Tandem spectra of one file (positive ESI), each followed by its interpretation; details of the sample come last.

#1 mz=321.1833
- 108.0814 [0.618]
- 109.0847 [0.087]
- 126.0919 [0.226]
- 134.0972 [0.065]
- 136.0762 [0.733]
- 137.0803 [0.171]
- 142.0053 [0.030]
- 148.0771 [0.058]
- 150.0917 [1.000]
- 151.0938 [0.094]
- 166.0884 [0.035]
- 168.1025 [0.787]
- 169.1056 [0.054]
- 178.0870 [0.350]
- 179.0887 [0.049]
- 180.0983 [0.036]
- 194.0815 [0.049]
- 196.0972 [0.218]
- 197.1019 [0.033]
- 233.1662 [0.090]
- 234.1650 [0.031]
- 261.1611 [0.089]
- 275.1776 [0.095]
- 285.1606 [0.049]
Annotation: Likely formula C17H24N2O4 ([M+H]+, ion C17H25N2O4+). A better scan would help confirm this. Estimated probability 0.71. Retention 5.1 min.
Peak assignments: 285.1606: C17H21N2O2+ (loss of 2 H2O) | 275.1776: C16H23N2O2+ (loss of CH2O2) | 261.1611: C15H21N2O2+ (loss of C2H4O2) | 233.1662: C14H21N2O+ (loss of C3H4O3) | 196.0972: C10H14NO3+ | 194.0815: C10H12NO3+ | 178.0870: C10H12NO2+ | 168.1025: C9H14NO2+ | 150.0917: C9H12NO+ | 148.0771: C9H10NO+ | 136.0762: C8H10NO+ | 134.0972: C9H12N+ | 126.0919: C7H12NO+ | 108.0814: C7H10N+

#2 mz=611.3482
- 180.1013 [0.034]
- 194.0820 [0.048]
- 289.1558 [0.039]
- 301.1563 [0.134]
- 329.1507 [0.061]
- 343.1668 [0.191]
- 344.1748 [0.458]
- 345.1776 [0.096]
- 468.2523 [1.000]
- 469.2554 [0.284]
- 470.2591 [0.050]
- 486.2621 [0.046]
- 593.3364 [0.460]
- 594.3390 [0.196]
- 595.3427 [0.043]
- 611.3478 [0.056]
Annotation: Likely formula C33H46N4O7 ([M+H]+, ion C33H47N4O7+). Class: Tetrapyrroles and derivatives. A better scan would help confirm this. Estimated probability 0.87. Retention 5.1 min.
Peak assignments: 611.3478: C33H47N4O7+ precursor | 593.3364: C33H45N4O6+ (loss of H2O) | 344.1748: C22H22N3O+ | 194.0820: C10H12NO3+

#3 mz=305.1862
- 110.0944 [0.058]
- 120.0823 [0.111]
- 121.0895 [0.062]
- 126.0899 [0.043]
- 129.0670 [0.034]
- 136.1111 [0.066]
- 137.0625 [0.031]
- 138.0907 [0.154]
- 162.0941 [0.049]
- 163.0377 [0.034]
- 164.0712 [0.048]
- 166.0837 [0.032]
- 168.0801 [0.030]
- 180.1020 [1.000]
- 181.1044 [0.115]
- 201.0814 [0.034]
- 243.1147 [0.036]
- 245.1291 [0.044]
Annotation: The ion is C17H25N2O3+. A better scan would help confirm this. Estimated probability 0.93. Retention 4.4 min.
Peak assignments: 245.1291: C14H17N2O2+ (loss of C3H8O) | 180.1020: C10H14NO2+ | 164.0712: C9H10NO2+ | 138.0907: C8H12NO+ | 136.1111: C9H14N+ | 126.0899: C7H12NO+ | 120.0823: C8H10N+ | 110.0944: C7H12N+

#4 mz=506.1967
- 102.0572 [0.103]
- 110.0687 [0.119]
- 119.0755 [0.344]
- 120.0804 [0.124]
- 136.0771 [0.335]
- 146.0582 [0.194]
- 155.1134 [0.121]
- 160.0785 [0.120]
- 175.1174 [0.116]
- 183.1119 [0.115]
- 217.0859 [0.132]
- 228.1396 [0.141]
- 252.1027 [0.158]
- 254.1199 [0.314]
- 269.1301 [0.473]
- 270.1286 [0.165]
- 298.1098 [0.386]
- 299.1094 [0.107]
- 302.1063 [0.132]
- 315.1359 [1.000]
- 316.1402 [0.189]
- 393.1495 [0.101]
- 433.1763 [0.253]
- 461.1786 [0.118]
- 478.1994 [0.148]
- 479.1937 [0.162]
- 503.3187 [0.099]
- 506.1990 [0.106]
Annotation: Likely formula C27H27N3O7 ([M+H]+, ion C27H28N3O7+). Class: Carboxylic acids and derivatives. A better scan would help confirm this. Estimated probability 0.92. Retention 3.0 min.
Peak assignments: 478.1994: C26H28N3O6+ (loss of CO) | 433.1763: C25H25N2O5+ (loss of C2H3NO2) | 252.1027: C16H14NO2+ | 228.1396: C15H18NO+ | 217.0859: C13H13O3+ | 183.1119: C9H15N2O2+ | 146.0582: C9H8NO+ | 136.0771: C8H10NO+
Structure candidates for C27H27N3O7 [M+H]+, most likely first: NC1Cc2ccc(O)c(c2)Oc2ccc(cc2)CC(C(=O)O)NC(=O)C(Cc2ccc(O)cc2)NC1=O (in silico): 0.13 | other: 0.87

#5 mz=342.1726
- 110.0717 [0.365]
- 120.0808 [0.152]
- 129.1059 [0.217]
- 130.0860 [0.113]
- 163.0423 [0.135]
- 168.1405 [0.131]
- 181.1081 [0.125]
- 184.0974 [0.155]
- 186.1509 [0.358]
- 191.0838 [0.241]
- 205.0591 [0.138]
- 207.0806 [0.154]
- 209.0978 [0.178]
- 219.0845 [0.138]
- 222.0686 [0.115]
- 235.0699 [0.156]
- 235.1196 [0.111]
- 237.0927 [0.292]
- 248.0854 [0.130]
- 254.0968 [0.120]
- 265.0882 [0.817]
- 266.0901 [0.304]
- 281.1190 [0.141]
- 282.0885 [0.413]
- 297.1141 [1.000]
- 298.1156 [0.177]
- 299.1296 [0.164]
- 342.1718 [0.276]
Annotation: Tentatively COc1cc2c3c(c1O)-c1c(ccc(O)c1OC)CC3[N+](C)(C)CC2 or a related isomer (C20H24NO4, [M]+). Class: Aporphines. Estimated probability 0.52. Retention 3.3 min.
Peak assignments: 342.1718: C20H24NO4+ precursor | 299.1296: C18H19O4+ (loss of C2H5N) | 297.1141: C18H17O4+ (loss of C2H7N) | 281.1190: C18H17O3+ (loss of C2H7NO) | 265.0882: C17H13O3+ (loss of C3H11NO) | 254.0968: C19H12N+ (loss of CH12O4) | 237.0927: C16H13O2+ | 209.0978: C15H13O+ | 207.0806: C15H11O+ | 191.0838: C15H11+ | 184.0974: C9H14NO3+ | 130.0860: C6H12NO2+ | 120.0808: C8H10N+
Structure candidates, most likely first: Magnoflorine, COc1cc2c3c(c1[O-])-c1c(ccc(OC)c1O)CC3[N+](C)(C)CC2 as [M+H]+: 0.30 | COc1cc2c(cc1O)CC1c3c(cc(O)c(OC)c3-2)CC[N+]1(C)C as [M]+: 0.11 | COc1ccc2c(c1O)-c1c(OC)c(O)cc3c1C(C2)[N+](C)(C)CC3 as [M]+: 0.06 | COc1cc(O)c2c(c1)CC1c3c(cc(OC)c(O)c3-2)CC[N+]1(C)C as [M]+: 0.04 | COc1cc2c3c(c1O)-c1c(ccc(O)c1OC)CC3[N+](C)(C)CC2 as [M]+: 0.04 | other: 0.45

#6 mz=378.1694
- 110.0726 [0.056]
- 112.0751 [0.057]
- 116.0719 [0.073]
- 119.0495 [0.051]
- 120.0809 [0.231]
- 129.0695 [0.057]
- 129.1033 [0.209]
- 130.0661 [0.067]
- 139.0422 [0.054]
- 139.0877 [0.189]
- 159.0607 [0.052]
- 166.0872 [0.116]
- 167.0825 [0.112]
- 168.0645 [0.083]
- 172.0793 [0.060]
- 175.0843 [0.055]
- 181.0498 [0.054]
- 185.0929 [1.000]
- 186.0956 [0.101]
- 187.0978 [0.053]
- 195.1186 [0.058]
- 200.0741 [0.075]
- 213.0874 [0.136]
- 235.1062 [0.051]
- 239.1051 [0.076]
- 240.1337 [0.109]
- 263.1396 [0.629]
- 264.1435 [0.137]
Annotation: Tentative composition C18H24N3O6+. Estimated probability 0.61. Retention 3.1 min.
Peak assignments: 263.1396: C14H19N2O3+ | 240.1337: C11H18N3O3+ | 239.1051: C16H15O2+ | 235.1062: C12H15N2O3+ | 213.0874: C9H13N2O4+ | 195.1186: C15H15+ | 185.0929: C8H13N2O3+ | 181.0498: C9H9O4+ | 168.0645: C8H10NO3+ | 167.0825: C8H11N2O2+ | 166.0872: C9H12NO2+ | 139.0877: C7H11N2O+ | 130.0661: C9H8N+ | 129.1033: C6H13N2O+ | 129.0695: C10H9+ | 120.0809: C8H10N+ | 119.0495: C8H7O+ | 116.0719: C5H10NO2+ | 112.0751: C6H10NO+
Structure candidates for C18H23N3O6 [M+H]+, most likely first: Asp-Pro-Phe, NC(CC(=O)O)C(=O)N1CCCC1C(=O)NC(Cc1ccccc1)C(=O)O: 0.20 | other: 0.80

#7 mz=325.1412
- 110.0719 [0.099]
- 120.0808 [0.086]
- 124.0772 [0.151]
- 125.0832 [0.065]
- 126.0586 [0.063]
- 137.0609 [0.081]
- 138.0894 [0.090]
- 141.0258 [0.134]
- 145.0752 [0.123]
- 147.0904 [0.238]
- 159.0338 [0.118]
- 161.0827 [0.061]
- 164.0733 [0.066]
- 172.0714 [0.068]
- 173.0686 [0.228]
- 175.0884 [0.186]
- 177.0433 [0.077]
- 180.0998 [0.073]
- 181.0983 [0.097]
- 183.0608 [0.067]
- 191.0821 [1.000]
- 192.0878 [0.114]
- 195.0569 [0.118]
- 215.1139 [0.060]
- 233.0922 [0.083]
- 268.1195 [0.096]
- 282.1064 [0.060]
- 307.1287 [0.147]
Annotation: [M+H]+ of C15H20N2O6; probably Quinoxalinedione + 2Methyl +, Cc1cc2[nH]c(=O)c(=O)n(CC(O)C(O)C(O)CO)c2cc1C or a near isomer. A better scan would help confirm this. Estimated probability 0.71. Retention 3.2 min.
Peak assignments: 307.1287: C15H19N2O5+ (loss of H2O) | 268.1195: C13H18NO5+ (loss of C2H3NO) | 233.0922: C12H13N2O3+ (loss of C3H8O3) | 195.0569: C12H7N2O+ | 191.0821: C10H11N2O2+ | 183.0608: C4H11N2O6+ | 181.0983: C9H13N2O2+ | 180.0998: C10H14NO2+ | 147.0904: C9H11N2+ | 145.0752: C9H9N2+ | 138.0894: C8H12NO+ | 137.0609: C8H9O2+ | 124.0772: C7H10NO+ | 120.0808: C8H10N+
Structure candidates for C15H20N2O6 [M+H]+, most likely first: Quinoxalinedione + 2Methyl +, Cc1cc2[nH]c(=O)c(=O)n(CC(O)C(O)C(O)CO)c2cc1C: 0.30 | Cc1cc2[nH]c(=O)c(=O)n(C(O)C(O)C(O)CCO)c2cc1C (in silico): 0.04 | other: 0.66

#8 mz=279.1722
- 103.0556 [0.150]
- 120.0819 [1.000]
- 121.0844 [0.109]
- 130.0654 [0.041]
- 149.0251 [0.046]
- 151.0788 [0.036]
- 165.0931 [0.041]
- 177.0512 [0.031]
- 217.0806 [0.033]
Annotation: Likely formula C15H22N2O3 ([M+H]+, ion C15H23N2O3+). Estimated probability 0.81. Retention 3.1 min.
Peak assignments: 130.0654: C9H8N+ | 120.0819: C8H10N+ | 103.0556: C8H7+

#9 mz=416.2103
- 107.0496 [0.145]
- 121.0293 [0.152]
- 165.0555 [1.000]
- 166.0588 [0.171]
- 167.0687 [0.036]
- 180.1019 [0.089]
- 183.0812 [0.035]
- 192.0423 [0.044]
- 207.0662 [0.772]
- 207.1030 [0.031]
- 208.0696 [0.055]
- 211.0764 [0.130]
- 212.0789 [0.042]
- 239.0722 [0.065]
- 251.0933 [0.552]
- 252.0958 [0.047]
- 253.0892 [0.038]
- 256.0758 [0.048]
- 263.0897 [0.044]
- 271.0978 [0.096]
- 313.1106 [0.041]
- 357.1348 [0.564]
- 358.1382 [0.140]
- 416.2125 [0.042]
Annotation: Tentative composition C23H30NO6+. Estimated probability 0.55. Retention 4.5 min.
Peak assignments: 357.1348: C20H21O6+ (loss of C3H9N) | 271.0978: C16H15O4+ | 263.0897: C14H15O5+ | 239.0722: C15H11O3+ | 211.0764: C14H11O2+ | 207.0662: C11H11O4+ | 180.1019: C10H14NO2+ | 165.0555: C9H9O3+ | 121.0293: C7H5O2+ | 107.0496: C7H7O+

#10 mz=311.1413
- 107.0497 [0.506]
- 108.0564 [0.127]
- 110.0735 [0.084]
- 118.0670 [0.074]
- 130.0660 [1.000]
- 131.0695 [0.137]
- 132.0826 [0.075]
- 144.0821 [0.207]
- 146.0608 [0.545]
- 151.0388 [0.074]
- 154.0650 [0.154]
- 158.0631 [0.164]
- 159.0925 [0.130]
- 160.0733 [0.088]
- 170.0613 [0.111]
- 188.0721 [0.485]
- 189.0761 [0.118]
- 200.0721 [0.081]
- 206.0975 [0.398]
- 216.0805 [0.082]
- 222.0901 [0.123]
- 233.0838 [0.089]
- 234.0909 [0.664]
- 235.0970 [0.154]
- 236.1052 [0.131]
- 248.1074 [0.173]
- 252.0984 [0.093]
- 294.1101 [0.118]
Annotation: Tentatively O=C(O)C(Cc1c[nH]c2ccccc12)NCc1ccc(O)cc1 or a related isomer (C18H18N2O3, [M+H]+). Estimated probability 0.51. Retention 3.5 min.
Peak assignments: 294.1101: C18H16NO3+ (loss of NH3) | 252.0984: C16H14NO2+ (loss of C2H5NO) | 248.1074: C17H14NO+ (loss of CH5NO2) | 236.1052: C16H14NO+ (loss of C2H5NO2) | 234.0909: C16H12NO+ (loss of C2H7NO2) | 222.0901: C15H12NO+ (loss of C3H7NO2) | 216.0805: C16H10N+ (loss of C2H9NO3) | 206.0975: C15H12N+ | 200.0721: C12H10NO2+ | 188.0721: C11H10NO2+ | 170.0613: C11H8NO+ | 159.0925: C10H11N2+ | 154.0650: C11H8N+ | 151.0388: C8H7O3+ | 146.0608: C9H8NO+ | 144.0821: C10H10N+ | 130.0660: C9H8N+ | 107.0497: C7H7O+
Structure candidates for C18H18N2O3 [M+H]+, most likely first: O=C(O)C(Cc1c[nH]c2ccccc12)NCc1ccc(O)cc1: 0.28 | O=C(O)C(Cc1c[nH]c2ccccc12)NCc1ccccc1O: 0.04 | other: 0.68

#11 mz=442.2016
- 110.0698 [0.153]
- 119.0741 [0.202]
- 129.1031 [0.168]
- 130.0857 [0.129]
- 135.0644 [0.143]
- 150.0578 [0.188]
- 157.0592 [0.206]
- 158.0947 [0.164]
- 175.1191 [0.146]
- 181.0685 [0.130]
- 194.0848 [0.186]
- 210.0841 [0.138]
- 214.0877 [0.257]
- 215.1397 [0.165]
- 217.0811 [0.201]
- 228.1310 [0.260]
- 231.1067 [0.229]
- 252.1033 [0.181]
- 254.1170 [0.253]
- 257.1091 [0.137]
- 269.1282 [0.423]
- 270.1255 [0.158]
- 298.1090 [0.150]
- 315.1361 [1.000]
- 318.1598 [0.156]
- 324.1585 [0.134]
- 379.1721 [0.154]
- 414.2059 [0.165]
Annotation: Likely formula C23H27N3O6 ([M+H]+, ion C23H28N3O6+). A better scan would help confirm this. Estimated probability 0.75. Retention 2.8 min.
Peak assignments: 414.2059: C22H28N3O5+ (loss of CO) | 318.1598: C20H20N3O+ | 269.1282: C16H17N2O2+ | 254.1170: C16H16NO2+ | 252.1033: C16H14NO2+ | 228.1310: C10H18N3O3+ | 217.0811: C8H13N2O5+ | 215.1397: C10H19N2O3+ | 214.0877: C13H12NO2+ | 158.0947: C11H12N+ | 157.0592: C6H9N2O3+ | 135.0644: C5H11O4+ | 130.0857: C6H12NO2+ | 129.1031: C6H13N2O+ | 110.0698: C5H8N3+
Structure candidates for C23H27N3O6 [M+H]+, most likely first: CC(C)C1NC(=O)C(N)Cc2ccc(O)c(c2)Oc2ccc(cc2)CC(C(=O)O)NC1=O (in silico): 0.12 | other: 0.88

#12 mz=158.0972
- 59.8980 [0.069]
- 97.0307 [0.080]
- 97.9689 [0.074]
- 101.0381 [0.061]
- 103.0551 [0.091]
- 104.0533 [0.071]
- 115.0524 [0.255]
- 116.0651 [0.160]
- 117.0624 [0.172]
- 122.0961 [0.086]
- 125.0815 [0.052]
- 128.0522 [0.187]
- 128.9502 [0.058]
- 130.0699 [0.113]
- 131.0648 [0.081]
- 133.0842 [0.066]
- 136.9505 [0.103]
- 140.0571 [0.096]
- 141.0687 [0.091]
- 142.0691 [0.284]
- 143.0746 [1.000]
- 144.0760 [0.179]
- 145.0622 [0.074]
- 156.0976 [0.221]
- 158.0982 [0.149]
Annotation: Tentative composition C11H12N+. A better scan would help confirm this. Much of the strong signal is not assigned to this ion. Retention 2.8 min.

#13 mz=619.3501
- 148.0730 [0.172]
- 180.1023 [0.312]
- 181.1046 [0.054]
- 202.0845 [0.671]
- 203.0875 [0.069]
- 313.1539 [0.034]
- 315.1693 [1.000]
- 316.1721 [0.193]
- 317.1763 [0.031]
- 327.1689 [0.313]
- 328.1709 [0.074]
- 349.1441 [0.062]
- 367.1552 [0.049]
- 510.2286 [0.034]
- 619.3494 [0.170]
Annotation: [M+Na]+ of C33H48N4O6, probably Stercobilinogen, CCC1C(=O)NC(Cc2[nH]c(Cc3[nH]c(CC4NC(=O)C(C)C4CC)c(C)c3CCC(=O)O)c(CCC(=O)O)c2C)C1C. Class: Tetrapyrroles and derivatives. Estimated probability 0.72. Retention 7.5 min.
Peak assignments: 619.3494: C33H48N4NaO6+ precursor | 180.1023: C10H14NO2+
Structure candidates for C33H48N4O6 [M+Na]+, most likely first: Stercobilinogen, CCC1C(=O)NC(Cc2[nH]c(Cc3[nH]c(CC4NC(=O)C(C)C4CC)c(C)c3CCC(=O)O)c(CCC(=O)O)c2C)C1C: 0.72 | other: 0.28

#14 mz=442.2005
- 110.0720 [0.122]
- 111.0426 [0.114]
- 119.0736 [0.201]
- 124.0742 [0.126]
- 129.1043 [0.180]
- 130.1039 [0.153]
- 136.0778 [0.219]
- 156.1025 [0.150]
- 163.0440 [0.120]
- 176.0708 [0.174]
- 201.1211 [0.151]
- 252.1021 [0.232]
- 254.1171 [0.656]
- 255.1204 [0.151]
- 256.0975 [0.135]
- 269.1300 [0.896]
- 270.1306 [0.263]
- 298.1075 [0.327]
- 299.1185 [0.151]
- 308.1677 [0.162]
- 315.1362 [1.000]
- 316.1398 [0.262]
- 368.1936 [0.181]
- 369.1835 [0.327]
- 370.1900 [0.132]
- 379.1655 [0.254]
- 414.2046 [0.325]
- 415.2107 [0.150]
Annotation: Likely formula C23H27N3O6 ([M+H]+, ion C23H28N3O6+). A better scan would help confirm this. Estimated probability 0.90. Retention 3.0 min.
Peak assignments: 414.2046: C22H28N3O5+ (loss of CO) | 379.1655: C22H23N2O4+ (loss of CH5NO2) | 369.1835: C21H25N2O4+ (loss of C2H3NO2) | 368.1936: C21H26N3O3+ (loss of C2H2O3) | 299.1185: C20H15N2O+ | 298.1075: C17H16NO4+ | 256.0975: C15H14NO3+ | 254.1171: C16H16NO2+ | 252.1021: C16H14NO2+ | 201.1211: C9H17N2O3+ | 176.0708: C10H10NO2+ | 156.1025: C8H14NO2+ | 124.0742: C7H10NO+ | 110.0720: C5H8N3+
Structure candidates for C23H27N3O6 [M+H]+, most likely first: CC(C)C1NC(=O)C(N)Cc2ccc(O)c(c2)Oc2ccc(cc2)CC(C(=O)O)NC1=O (in silico): 0.14 | other: 0.86

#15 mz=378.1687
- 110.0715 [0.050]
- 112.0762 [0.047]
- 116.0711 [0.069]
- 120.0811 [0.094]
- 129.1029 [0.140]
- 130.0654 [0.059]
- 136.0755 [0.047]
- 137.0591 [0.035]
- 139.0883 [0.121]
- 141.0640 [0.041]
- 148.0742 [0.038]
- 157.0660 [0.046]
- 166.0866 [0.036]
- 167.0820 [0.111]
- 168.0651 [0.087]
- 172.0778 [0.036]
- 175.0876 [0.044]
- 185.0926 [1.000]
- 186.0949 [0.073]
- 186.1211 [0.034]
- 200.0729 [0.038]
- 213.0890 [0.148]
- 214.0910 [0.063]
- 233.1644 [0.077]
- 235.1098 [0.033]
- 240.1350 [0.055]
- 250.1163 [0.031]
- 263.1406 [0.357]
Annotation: Tentative composition C18H24N3O6+. Estimated probability 0.61. Retention 3.1 min.
Peak assignments: 233.1644: C14H21N2O+ | 185.0926: C8H13N2O3+ | 175.0876: C10H11N2O+ | 168.0651: C8H10NO3+ | 167.0820: C8H11N2O2+ | 157.0660: C11H9O+ | 141.0640: C6H9N2O2+ | 136.0755: C8H10NO+ | 130.0654: C9H8N+ | 129.1029: C6H13N2O+ | 120.0811: C8H10N+ | 116.0711: C5H10NO2+ | 112.0762: C6H10NO+ | 110.0715: C5H8N3+
Structure candidates for C18H23N3O6 [M+H]+, most likely first: Asp-Pro-Phe, NC(CC(=O)O)C(=O)N1CCCC1C(=O)NC(Cc1ccccc1)C(=O)O: 0.20 | other: 0.80

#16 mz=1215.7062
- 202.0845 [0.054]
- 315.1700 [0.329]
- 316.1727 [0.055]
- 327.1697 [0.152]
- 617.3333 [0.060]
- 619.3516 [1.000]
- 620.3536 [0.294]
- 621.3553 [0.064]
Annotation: Tentative composition C66H96N8NaO12+. Much of the strong signal is not assigned to this ion. Retention 7.5 min.

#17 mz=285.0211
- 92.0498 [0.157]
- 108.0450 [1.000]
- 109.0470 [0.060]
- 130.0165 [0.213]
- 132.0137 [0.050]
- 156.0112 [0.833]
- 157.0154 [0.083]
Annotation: [M+H]+ of C10H9ClN4O2S, probably Sulfachloropyridazine, Nc1ccc(S(=O)(=O)Nc2ccc(Cl)nn2)cc1. Class: Benzene and substituted derivatives. Estimated probability 0.82. Retention 3.6 min.
Peak assignments: 156.0112: C6H6NO2S+ | 130.0165: C4H5ClN3+ | 108.0450: C6H6NO+ | 92.0498: C6H6N+
Structure candidates for C10H9ClN4O2S [M+H]+, most likely first: Sulfachloropyridazine, Nc1ccc(S(=O)(=O)Nc2ccc(Cl)nn2)cc1: 0.82 | Sulfaclozine, Nc1ccc(S(=O)(=O)Nc2cncc(Cl)n2)cc1: 0.06 | other: 0.12

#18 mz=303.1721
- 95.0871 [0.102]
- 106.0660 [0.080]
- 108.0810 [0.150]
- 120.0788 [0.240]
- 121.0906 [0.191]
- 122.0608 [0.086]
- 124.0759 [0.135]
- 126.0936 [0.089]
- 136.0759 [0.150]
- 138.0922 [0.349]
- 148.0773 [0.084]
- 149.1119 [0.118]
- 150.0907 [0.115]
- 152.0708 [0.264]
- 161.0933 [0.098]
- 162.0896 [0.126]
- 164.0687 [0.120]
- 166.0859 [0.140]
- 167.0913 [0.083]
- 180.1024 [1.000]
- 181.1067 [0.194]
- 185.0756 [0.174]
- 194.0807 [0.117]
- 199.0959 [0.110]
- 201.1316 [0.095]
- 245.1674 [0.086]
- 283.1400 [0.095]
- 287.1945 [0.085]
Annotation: Likely formula C17H22N2O3 ([M+H]+, ion C17H23N2O3+). A better scan would help confirm this. Estimated probability 0.72. Retention 5.1 min.
Peak assignments: 194.0807: C10H12NO3+ | 180.1024: C10H14NO2+ | 166.0859: C9H12NO2+ | 164.0687: C9H10NO2+ | 162.0896: C10H12NO+ | 161.0933: C6H13N2O3+ | 152.0708: C8H10NO2+ | 150.0907: C9H12NO+ | 138.0922: C8H12NO+ | 136.0759: C8H10NO+ | 124.0759: C7H10NO+ | 122.0608: C7H8NO+ | 120.0788: C8H10N+ | 108.0810: C7H10N+ | 106.0660: C7H8N+ | 95.0871: C7H11+

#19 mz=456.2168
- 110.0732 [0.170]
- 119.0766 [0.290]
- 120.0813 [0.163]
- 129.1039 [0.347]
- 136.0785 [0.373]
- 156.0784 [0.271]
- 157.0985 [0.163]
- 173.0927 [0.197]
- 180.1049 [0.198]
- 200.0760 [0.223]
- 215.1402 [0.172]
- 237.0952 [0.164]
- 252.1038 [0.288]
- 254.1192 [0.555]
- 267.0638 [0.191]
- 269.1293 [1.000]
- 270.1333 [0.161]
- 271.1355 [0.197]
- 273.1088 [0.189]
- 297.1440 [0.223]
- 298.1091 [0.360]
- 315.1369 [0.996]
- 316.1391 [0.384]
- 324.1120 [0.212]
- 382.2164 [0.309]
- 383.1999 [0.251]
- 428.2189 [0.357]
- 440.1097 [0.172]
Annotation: Likely formula C24H29N3O6 ([M+H]+, ion C24H30N3O6+). A better scan would help confirm this. Estimated probability 0.71. Retention 3.3 min.
Peak assignments: 428.2189: C23H30N3O5+ (loss of CO) | 383.1999: C22H27N2O4+ (loss of C2H3NO2) | 324.1120: C21H14N3O+ | 298.1091: C17H16NO4+ | 297.1440: C14H21N2O5+ | 267.0638: C16H11O4+ | 254.1192: C16H16NO2+ | 252.1038: C16H14NO2+ | 173.0927: C7H13N2O3+ | 157.0985: C7H13N2O2+ | 120.0813: C8H10N+
Structure candidates for C24H29N3O6 [M+H]+, most likely first: Renieramide, CC(C)CC1NC(=O)C(N)Cc2ccc(O)c(c2)Oc2ccc(cc2)CC(C(=O)O)NC1=O: 0.28 | other: 0.72

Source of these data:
Source: Homo sapiens
Acquired on: maXis
Study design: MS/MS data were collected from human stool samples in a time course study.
Material: stool
Method: maXis instrument, MS/MS
Study: Human Stool Study from Human Stool
Keywords: Human, Time Course, Stool
